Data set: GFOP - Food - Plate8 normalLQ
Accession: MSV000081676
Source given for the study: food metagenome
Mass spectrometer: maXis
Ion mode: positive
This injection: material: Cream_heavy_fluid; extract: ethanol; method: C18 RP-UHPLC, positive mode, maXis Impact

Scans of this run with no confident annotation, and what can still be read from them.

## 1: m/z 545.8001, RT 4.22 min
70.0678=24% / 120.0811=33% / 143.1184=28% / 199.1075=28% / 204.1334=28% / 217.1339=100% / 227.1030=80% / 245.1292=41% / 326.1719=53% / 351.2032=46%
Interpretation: Low-mass fragments fit 143.1184 C7H15N2O+, 120.0811 C8H10N+. Possible markers: 120.0811 (phenylalanine immonium). No formula scored well. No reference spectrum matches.

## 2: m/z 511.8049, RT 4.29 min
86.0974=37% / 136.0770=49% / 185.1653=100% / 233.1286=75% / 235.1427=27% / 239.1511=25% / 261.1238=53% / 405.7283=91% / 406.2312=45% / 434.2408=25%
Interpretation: Low-mass fragments fit 136.0770 C8H10NO+, 86.0974 C5H12N+. Possible markers: 136.0770 (tyrosine immonium), 86.0974 (leucine or isoleucine immonium). No formula scored well. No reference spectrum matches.

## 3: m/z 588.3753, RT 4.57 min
120.0811=21% (C8H10N+) / 183.1493=57% / 211.1450=67% (C11H19N2O2+) / 217.1342=68% (C13H17N2O+) / 245.1288=100% (C12H15N5O+•) / 246.1309=21% / 324.2289=22% / 358.2129=55% (C17H30N2O6+•) / 471.2984=26% (C26H39N4O4+) / 588.3762=46% (precursor)
Interpretation: Tentatively CCC(C)C(NC(=O)C1CCCN1C(=O)C(N)Cc1ccccc1)C(=O)NC(CC(C)C)C(=O)NC(C(=O)O)C(C)C or a related isomer (C31H49N5O6, [M+H]+).
Structure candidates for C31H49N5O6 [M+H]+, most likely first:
CCC(C)C(NC(=O)C(NC(=O)C1CCCN1C(=O)C(N)Cc1ccccc1)C(C)CC)C(=O)NC(C(=O)O)C(C)C (0.15)
CCC(C)C(NC(=O)C1CCCN1C(=O)C(N)Cc1ccccc1)C(=O)NC(CC(C)C)C(=O)NC(C(=O)O)C(C)C (0.04)
something else (0.81)

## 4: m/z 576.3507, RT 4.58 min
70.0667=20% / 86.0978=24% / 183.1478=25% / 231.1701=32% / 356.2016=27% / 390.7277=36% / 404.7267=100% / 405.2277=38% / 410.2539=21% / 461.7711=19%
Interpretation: Tentative composition C28H46N7O6+. The call may need more than this one scan.

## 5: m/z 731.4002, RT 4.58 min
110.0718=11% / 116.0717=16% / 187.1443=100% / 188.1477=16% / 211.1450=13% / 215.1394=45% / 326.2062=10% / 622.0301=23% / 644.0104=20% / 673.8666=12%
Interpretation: Low-mass fragments fit 116.0717 C5H10NO2+, 110.0718 C5H8N3+. No formula scored well. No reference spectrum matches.

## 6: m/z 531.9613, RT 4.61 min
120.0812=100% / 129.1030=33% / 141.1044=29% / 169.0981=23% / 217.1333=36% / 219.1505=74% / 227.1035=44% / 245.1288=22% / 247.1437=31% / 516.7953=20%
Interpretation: Low-mass fragments fit 169.0981 C8H13N2O2+, 129.1030 C6H13N2O+, 120.0812 C8H10N+. Possible markers: 120.0812 (phenylalanine immonium). No formula scored well. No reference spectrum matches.

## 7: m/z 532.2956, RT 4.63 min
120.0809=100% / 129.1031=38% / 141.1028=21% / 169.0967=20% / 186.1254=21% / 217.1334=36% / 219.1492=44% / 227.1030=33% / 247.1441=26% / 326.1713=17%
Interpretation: Low-mass fragments fit 141.1028 C7H13N2O+, 129.1031 C6H13N2O+. No formula scored well. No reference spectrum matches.

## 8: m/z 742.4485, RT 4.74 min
155.0816=38% (C7H11N2O2+) / 183.1505=52% (C10H19N2O+) / 211.1452=61% (C11H19N2O2+) / 324.2286=32% (C15H28N6O2+•) / 399.2031=28% (C20H31O8+) / 441.3076=100% / 442.3106=26% / 512.2844=31% (C22H38N7O7+) / 625.3738=33% (C33H49N6O6+) / 742.4504=53% (precursor)
Interpretation: Tentatively CCC(C)C(NC(=O)C(NC(=O)C1CCCN1C(=O)C(Cc1ccccc1)NC(=O)C1CCCN1C(=O)CN)C(C)CC)C(=O)NC(C(=O)O)C(C)C or a related isomer (C38H59N7O8, [M+H]+).
Structure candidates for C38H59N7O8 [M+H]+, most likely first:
CCC(C)C(NC(=O)C(NC(=O)C1CCCN1C(=O)C(Cc1ccccc1)NC(=O)C1CCCN1C(=O)CN)C(C)CC)C(=O)NC(C(=O)O)C(C)C (0.42)
CCC(C)C(NC(=O)C1CCCN1C(=O)C(Cc1ccccc1)NC(=O)C1CCCN1C(=O)CN)C(=O)NC(CC(C)C)C(=O)NC(C(=O)O)C(C)C (0.12)
something else (0.46)

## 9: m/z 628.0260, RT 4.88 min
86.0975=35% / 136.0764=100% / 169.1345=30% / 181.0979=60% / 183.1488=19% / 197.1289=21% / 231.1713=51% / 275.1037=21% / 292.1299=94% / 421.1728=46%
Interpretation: Low-mass fragments fit 169.1345 C9H17N2O+, 136.0764 C8H10NO+. Possible markers: 136.0764 (tyrosine immonium). No formula scored well. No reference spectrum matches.

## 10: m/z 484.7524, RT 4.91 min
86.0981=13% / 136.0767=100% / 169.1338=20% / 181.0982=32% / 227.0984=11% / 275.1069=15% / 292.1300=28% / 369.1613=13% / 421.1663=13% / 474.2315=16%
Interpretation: Low-mass fragments fit 136.0767 C8H10NO+. Possible markers: 136.0767 (tyrosine immonium). No formula scored well. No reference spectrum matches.

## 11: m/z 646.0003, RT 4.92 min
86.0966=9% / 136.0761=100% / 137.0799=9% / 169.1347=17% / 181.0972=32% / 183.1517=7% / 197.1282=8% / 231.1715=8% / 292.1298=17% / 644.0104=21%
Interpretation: Low-mass fragments fit 169.1347 C9H17N2O+, 136.0761 C8H10NO+, 86.0966 C5H12N+. Possible markers: 136.0761 (tyrosine immonium). No formula scored well. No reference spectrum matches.

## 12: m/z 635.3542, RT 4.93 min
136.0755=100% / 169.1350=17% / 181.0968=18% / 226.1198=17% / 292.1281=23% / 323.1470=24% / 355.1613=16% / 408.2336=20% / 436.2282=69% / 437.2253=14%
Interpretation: Low-mass fragments fit 169.1350 C9H17N2O+. No formula scored well. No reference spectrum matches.

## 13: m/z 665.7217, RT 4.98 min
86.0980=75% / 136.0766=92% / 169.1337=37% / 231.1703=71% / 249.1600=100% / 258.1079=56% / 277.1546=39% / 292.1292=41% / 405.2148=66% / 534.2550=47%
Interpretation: Low-mass fragments fit 136.0766 C8H10NO+. Possible markers: 136.0766 (tyrosine immonium). No formula scored well. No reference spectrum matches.

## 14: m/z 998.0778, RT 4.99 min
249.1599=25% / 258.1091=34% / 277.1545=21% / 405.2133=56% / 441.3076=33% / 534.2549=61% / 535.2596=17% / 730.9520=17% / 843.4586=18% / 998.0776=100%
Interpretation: No formula scored well. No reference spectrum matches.

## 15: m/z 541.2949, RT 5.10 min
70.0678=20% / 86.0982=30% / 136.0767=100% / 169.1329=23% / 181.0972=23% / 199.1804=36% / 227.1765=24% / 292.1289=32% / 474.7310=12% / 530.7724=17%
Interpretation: Low-mass fragments fit 136.0767 C8H10NO+. Possible markers: 136.0767 (tyrosine immonium). No formula scored well. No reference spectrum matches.

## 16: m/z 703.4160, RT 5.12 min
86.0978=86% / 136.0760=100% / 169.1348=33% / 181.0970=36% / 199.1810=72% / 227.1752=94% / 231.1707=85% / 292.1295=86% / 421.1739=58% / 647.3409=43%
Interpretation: Low-mass fragments fit 169.1348 C9H17N2O+, 136.0760 C8H10NO+. Possible markers: 136.0760 (tyrosine immonium). No formula scored well. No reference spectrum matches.

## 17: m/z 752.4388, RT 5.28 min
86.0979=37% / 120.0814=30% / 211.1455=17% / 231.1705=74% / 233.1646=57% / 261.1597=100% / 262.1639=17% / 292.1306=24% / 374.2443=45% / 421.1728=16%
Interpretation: Low-mass fragments fit 120.0814 C8H10N+. Possible markers: 120.0814 (phenylalanine immonium). No formula scored well. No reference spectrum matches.

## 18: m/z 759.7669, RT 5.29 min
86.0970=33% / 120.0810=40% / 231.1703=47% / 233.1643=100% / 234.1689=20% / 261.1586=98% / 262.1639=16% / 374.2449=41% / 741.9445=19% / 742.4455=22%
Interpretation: Low-mass fragments fit 120.0810 C8H10N+, 86.0970 C5H12N+. Possible markers: 120.0810 (phenylalanine immonium), 86.0970 (leucine or isoleucine immonium). No formula scored well. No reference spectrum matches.

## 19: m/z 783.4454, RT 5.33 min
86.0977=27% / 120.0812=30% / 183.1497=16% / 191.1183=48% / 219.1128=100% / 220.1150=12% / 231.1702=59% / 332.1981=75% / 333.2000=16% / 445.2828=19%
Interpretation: Low-mass fragments fit 120.0812 C8H10N+. Possible markers: 120.0812 (phenylalanine immonium). No formula scored well. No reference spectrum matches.

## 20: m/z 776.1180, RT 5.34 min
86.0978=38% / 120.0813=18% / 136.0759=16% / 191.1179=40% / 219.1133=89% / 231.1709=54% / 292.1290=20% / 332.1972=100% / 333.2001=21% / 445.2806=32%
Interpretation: Low-mass fragments fit 120.0813 C8H10N+. Possible markers: 120.0813 (phenylalanine immonium). No formula scored well. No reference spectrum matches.

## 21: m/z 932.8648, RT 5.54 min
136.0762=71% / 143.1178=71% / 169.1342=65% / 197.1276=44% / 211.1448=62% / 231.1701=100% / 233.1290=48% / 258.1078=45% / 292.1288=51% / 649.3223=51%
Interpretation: Tentative composition C59H114NO6+. Some main peaks are unassigned, so the spectrum may be mixed.

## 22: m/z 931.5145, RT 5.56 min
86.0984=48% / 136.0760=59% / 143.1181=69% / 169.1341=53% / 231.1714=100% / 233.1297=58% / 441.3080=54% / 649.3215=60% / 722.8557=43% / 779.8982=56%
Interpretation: Low-mass fragments fit 169.1341 C9H17N2O+, 136.0760 C8H10NO+. Possible markers: 136.0760 (tyrosine immonium). No formula scored well. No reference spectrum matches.

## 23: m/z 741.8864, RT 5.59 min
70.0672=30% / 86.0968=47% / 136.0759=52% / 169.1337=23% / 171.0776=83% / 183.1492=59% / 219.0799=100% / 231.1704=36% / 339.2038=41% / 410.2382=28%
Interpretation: Low-mass fragments fit 171.0776 C7H11N2O3+, 86.0968 C5H12N+. Possible markers: 86.0968 (leucine or isoleucine immonium). No formula scored well. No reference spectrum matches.

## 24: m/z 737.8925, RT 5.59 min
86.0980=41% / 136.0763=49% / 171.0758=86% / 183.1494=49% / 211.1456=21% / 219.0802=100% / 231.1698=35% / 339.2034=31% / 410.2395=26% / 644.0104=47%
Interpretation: Low-mass fragments fit 136.0763 C8H10NO+. Possible markers: 136.0763 (tyrosine immonium). No formula scored well. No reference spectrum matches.

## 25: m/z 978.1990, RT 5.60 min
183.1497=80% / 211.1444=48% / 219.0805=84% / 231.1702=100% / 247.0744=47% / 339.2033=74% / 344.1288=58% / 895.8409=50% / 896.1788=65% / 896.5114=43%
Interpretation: No formula scored well. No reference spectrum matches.

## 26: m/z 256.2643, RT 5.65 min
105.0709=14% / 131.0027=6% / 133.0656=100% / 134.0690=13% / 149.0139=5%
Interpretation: Candidate ion formulas, none certain: C16H34NO+ (51% of fragment height). The first would be C16H33NO as [M+H]+. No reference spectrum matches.

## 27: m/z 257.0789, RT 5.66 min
105.0711=19% (C8H9+) / 131.0015=5% / 133.0652=100% (C9H9O+) / 134.0683=9% / 149.0129=11% / 167.0220=5%
Interpretation: [M+Na]+ of C13H14O4; best candidate, uncertain: 1'-Acetoxychavicol acetate, C=CC(OC(C)=O)c1ccc(OC(C)=O)cc1.
Structure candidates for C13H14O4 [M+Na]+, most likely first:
1'-Acetoxychavicol acetate, C=CC(OC(C)=O)c1ccc(OC(C)=O)cc1 (0.62)
4-hydroxy cinnamyl alcohol diacetate, CC(=O)OCC=Cc1ccc(OC(C)=O)cc1 (0.05)
something else (0.33)

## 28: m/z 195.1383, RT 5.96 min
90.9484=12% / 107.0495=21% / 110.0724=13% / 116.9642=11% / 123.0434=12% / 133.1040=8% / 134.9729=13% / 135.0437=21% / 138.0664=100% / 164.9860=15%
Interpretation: Tentative composition C12H19O2+.

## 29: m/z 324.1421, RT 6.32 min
81.0715=33% / 95.0874=7% / 115.0399=39% (C5H7O3+) / 123.1175=100% (C9H15+) / 124.1204=10% / 155.0320=92% (C5H8NaO4+) / 156.0320=5% / 277.1406=64% / 278.1439=7% / 279.1224=13% (C13H20NaO5+ (CH3NO lost))
Interpretation: Tentative composition C14H23NNaO6+. The call may need more than this one scan.

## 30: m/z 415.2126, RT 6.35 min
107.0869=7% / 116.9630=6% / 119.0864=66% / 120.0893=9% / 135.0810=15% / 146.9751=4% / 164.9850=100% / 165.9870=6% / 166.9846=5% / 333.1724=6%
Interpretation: Tentative composition C24H31O6+. Some main peaks are unassigned, so the spectrum may be mixed.

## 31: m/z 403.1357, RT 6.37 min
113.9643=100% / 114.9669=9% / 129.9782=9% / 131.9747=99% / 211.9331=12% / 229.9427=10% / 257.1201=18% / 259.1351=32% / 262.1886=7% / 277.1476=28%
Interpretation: Reads as iron adduct ion (FeC16H31N2O4S+).

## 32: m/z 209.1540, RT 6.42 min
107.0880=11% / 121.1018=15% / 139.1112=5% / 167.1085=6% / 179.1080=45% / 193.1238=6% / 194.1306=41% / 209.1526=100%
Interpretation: Losses from the precursor: C3H6 to 167.1085. Low-mass fragments fit 121.1018 C9H13+. No formula scored well. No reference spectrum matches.

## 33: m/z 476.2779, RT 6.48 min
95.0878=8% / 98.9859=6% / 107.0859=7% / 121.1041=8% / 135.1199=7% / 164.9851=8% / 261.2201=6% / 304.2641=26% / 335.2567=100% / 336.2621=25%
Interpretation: Tentative composition C23H43NO7P+. The call may need more than this one scan.

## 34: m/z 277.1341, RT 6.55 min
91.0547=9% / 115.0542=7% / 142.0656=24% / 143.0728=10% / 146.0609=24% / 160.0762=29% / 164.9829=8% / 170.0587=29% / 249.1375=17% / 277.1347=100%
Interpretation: Low-mass fragments fit 142.0656 C10H8N+, 91.0547 C7H7+. Possible markers: 91.0547 (benzyl or tropylium). No formula scored well. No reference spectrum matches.
